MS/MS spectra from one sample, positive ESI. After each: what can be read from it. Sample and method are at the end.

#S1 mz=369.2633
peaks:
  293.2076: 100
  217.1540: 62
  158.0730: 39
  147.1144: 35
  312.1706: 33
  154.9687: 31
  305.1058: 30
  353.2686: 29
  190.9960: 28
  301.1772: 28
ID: Best ion formula, uncertain: C21H37O5+. Another ion of the same compound would help confirm this. Retention 5.4 min.

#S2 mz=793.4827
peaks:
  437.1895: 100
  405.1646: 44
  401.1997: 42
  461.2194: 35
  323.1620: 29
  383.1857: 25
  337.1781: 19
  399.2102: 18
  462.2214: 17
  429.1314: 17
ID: Best ion formula, uncertain: C41H66N6NaO8+. Another ion of the same compound would help confirm this. Retention 4.6 min.

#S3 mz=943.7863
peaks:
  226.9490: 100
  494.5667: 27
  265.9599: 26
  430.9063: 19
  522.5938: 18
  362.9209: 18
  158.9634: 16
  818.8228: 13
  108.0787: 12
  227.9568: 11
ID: Best ion formula, uncertain: C62H103O6+. Another ion of the same compound would help confirm this. Some main peaks are unassigned, so the spectrum may be mixed. Retention 11.5 min.

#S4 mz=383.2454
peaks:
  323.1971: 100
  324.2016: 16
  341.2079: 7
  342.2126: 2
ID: Best ion formula, uncertain: C22H31N4O2+. Retention 6.9 min.

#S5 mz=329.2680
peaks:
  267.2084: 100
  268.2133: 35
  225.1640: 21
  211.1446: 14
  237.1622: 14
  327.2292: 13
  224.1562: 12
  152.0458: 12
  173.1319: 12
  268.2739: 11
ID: Best ion formula, uncertain: C19H37O4+. This scan alone may not settle the call. Some main peaks are unassigned, so the spectrum may be mixed. Retention 4.9 min.

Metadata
Sample origin: Cyanobacteria
Acquired on: maXis
Preparation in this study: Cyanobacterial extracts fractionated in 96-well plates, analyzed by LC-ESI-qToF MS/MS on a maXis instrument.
Sample: method: LC-ESI-qToF MS/MS, maXis
Dataset: Cyanobacteria
Repository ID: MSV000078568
